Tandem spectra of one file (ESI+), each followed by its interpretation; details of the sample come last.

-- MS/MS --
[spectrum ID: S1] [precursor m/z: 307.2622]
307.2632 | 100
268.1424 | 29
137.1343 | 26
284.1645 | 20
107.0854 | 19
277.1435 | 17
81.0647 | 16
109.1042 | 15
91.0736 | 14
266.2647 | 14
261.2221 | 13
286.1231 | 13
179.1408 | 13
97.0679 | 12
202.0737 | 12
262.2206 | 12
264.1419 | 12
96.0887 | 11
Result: Tentative composition C20H35O2+. Some main peaks are unassigned, so the spectrum may be mixed. Retention time: 545 s.

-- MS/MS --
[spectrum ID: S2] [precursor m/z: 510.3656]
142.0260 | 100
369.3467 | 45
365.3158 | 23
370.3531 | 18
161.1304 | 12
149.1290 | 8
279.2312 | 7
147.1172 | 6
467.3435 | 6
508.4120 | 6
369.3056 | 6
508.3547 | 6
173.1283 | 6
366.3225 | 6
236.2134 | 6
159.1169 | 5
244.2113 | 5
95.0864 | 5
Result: Neutral losses: C2H8NO4P to 369.3467. Small ions: 147.1172 C11H15+. Retention time: 539 s.

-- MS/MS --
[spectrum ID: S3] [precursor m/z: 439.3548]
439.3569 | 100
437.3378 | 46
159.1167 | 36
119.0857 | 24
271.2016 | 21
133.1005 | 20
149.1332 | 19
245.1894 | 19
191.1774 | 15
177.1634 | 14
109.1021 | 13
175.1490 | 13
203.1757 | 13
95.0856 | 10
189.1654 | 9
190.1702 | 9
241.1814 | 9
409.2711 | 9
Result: Tentative composition C30H47O2+. Retention time: 461 s.

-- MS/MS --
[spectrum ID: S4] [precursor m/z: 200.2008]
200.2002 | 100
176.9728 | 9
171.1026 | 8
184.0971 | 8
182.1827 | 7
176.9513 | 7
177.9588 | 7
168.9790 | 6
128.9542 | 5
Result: Tentative composition C12H26NO+. Retention time: 499 s.

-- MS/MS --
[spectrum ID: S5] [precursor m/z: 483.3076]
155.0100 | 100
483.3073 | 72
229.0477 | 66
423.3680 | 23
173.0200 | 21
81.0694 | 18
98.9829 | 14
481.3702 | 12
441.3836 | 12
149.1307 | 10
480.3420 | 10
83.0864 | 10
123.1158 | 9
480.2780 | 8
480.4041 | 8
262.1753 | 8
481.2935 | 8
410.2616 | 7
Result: Small ions: 123.1158 C9H15+, 81.0694 C6H9+. Ranked ion formulas (unconfirmed): C23H48O8P+ (score 0.37, explains 46%). Retention time: 505 s.

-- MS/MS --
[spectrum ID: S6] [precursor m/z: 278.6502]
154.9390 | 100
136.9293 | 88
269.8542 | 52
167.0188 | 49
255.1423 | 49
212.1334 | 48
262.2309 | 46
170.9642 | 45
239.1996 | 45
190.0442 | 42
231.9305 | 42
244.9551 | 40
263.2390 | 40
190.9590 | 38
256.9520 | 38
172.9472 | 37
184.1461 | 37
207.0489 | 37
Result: No confident match or formula. Retention time: 484 s.

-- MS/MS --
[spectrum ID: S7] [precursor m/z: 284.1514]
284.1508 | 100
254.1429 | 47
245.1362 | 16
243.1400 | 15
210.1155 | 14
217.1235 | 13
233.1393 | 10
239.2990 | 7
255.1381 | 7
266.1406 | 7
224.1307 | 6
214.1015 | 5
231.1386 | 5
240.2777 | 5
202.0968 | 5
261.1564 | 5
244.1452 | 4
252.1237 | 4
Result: Neutral losses: H2O to 266.1406, C2H4O2 to 224.1307. Retention time: 504 s.

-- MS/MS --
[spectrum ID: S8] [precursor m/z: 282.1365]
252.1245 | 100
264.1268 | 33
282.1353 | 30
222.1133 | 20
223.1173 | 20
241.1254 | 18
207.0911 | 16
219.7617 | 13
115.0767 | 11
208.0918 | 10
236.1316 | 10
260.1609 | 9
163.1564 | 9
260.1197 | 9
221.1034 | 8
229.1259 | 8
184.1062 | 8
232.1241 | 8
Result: Neutral losses: H2O to 264.1268. Ranked ion formulas (unconfirmed): C11H24NO5S+ (score 0.36, explains 34%). Retention time: 553 s.

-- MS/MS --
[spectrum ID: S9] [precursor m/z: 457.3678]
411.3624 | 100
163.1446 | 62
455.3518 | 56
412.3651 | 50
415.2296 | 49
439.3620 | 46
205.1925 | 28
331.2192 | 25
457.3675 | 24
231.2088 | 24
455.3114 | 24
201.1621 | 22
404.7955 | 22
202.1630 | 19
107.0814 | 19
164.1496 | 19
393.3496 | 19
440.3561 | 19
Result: Ion formula C30H49O3+; adduct and structure open. Some main peaks are unassigned, so the spectrum may be mixed. Retention time: 550 s.

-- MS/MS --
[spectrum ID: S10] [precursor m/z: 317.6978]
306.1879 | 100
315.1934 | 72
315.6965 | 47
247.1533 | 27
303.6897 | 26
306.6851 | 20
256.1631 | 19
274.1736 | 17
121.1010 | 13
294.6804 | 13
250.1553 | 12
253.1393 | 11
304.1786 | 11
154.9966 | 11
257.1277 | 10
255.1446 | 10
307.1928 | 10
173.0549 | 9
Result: No annotation. Retention time: 460 s.

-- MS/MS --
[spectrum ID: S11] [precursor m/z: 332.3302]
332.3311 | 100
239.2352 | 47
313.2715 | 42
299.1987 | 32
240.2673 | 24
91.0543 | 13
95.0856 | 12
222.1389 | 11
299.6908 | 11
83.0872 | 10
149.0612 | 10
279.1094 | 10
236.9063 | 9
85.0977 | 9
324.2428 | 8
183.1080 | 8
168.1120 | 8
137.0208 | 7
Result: Tentative composition C23H42N+. Retention time: 481 s.

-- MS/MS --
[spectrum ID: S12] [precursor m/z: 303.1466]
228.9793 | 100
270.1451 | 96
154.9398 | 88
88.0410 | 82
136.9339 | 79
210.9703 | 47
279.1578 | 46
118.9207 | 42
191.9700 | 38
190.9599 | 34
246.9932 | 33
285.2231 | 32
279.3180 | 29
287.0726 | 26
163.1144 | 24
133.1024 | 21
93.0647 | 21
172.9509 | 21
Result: Not annotated. Retention time: 486 s.

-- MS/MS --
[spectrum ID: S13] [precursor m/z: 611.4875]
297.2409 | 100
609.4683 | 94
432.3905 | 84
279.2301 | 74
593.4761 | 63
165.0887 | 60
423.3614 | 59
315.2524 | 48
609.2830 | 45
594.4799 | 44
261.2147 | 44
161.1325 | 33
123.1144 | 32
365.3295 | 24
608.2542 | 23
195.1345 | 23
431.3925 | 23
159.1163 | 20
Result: Tentative composition C36H67O7+. Retention time: 545 s.

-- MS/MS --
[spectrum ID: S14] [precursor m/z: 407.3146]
389.3044 | 100 = C25H41O3+ (loss of H2O)
123.0437 | 90 = C7H7O2+
407.3144 | 80 = C25H43O4+ precursor
390.3086 | 23
361.3081 | 12 = C24H41O2+ (loss of CH2O2)
155.0115 | 9
98.9869 | 8
163.1463 | 7
335.1853 | 7
362.3159 | 5
147.0685 | 5
172.0653 | 5
364.1091 | 5
165.0561 | 4
391.3106 | 4
149.0618 | 4
193.1139 | 4
113.0006 | 4
Result: Ion formula C25H43O4+; adduct and structure open. A better scan would help confirm this. Estimated probability 0.93. Retention time: 538 s.

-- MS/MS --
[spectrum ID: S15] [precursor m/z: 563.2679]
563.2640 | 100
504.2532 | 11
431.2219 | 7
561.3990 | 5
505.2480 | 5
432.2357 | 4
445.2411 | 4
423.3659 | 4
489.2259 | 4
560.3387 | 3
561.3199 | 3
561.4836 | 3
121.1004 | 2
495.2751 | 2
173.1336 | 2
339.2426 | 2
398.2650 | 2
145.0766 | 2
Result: Small ions: 121.1004 C9H13+. Retention time: 553 s.

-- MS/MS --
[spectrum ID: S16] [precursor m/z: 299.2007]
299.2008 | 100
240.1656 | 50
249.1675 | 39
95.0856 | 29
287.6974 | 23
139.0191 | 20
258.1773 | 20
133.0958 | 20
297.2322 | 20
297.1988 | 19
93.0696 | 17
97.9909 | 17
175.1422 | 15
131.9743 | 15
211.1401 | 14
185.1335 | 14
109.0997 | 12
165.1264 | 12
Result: Tentative composition C20H27O2+. This spectrum alone may not be enough to confirm it. Some main peaks are unassigned, so the spectrum may be mixed. Retention time: 498 s.

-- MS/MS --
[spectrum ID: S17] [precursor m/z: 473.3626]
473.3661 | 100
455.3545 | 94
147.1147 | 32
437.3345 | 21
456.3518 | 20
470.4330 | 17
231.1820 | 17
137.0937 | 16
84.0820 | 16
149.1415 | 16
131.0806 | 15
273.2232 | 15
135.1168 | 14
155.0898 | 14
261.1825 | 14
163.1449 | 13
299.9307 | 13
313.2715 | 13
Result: Small ions: 135.1168 C10H15+, 131.0806 C5H11N2O2+. Retention time: 462 s.

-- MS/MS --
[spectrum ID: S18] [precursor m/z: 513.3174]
341.3058 | 100 = C21H41O3+
342.3080 | 19
477.2974 | 11 = C24H46O7P+ (loss of 2 H2O)
495.3074 | 8 = C24H48O8P+ (loss of H2O)
155.0101 | 7 = C3H8O5P+
513.3099 | 4
173.0195 | 4
247.0577 | 3
229.0530 | 3
493.1576 | 3
343.3217 | 2
89.0631 | 2
Result: A weak lead: LPG 18:0, C24H49O9P, [M+H]+. Estimated probability 0.52. Retention time: 521 s.

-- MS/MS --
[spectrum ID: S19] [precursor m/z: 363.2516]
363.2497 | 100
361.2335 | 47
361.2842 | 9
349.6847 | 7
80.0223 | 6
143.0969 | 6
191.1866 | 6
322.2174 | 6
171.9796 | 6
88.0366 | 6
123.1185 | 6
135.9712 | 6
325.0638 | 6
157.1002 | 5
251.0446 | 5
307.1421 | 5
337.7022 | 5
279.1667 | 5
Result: Small ions: 157.1002 C12H13+. Retention time: 518 s.

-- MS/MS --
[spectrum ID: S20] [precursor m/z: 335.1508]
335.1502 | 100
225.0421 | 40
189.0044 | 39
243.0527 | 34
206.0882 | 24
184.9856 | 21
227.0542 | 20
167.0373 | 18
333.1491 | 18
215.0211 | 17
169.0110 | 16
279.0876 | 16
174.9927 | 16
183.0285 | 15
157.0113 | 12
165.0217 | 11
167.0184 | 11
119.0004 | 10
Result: Neutral losses: C4H8 to 279.0876. Retention time: 536 s.

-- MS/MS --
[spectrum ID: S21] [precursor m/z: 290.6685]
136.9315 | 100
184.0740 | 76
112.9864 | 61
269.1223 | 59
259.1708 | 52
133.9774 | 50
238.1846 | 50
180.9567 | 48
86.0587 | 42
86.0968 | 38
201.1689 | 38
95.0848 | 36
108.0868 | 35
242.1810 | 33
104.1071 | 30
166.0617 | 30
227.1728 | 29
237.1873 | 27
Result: Small ions: 86.0968 C5H12N+. Retention time: 490 s.

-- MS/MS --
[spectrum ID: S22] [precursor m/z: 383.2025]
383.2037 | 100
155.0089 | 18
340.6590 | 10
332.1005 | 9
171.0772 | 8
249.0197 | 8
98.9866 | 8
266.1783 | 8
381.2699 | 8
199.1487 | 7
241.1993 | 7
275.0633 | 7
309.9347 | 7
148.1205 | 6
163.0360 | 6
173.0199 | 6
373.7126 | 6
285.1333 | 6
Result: Tentative composition C18H32NaO7+. Another ion of the same compound would help confirm this. Retention time: 470 s.

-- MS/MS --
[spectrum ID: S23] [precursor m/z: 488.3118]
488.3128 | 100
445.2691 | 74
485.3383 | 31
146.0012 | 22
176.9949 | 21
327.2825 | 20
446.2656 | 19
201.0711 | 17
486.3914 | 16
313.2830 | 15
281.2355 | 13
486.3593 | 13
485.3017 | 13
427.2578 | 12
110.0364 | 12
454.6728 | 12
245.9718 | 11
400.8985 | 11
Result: Tentative composition C23H48NNaO6P+. Another ion of the same compound would help confirm this. Retention time: 503 s.

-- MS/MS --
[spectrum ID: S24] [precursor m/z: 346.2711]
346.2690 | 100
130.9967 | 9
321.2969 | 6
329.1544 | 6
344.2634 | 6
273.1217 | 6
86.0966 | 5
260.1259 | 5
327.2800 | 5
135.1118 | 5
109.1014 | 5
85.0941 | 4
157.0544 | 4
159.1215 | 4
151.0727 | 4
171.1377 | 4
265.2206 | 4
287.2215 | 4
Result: Ion formula C20H37NNaO2+; adduct and structure open. Another ion of the same compound would help confirm this. Retention time: 493 s.

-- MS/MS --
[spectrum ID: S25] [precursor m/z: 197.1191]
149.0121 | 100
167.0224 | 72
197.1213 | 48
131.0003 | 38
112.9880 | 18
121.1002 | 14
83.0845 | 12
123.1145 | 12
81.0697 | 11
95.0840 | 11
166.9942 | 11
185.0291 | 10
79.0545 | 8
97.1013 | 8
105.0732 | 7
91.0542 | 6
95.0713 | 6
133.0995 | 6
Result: Small ions: 97.1013 C7H13+, 91.0542 C7H7+, 79.0545 C6H7+. Retention time: 532 s.

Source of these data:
Organism: Mus musculus
Acquired on: Bruker impact HD (Q-TOF)
Time: embryonic day 17.5
Material: feces
Title: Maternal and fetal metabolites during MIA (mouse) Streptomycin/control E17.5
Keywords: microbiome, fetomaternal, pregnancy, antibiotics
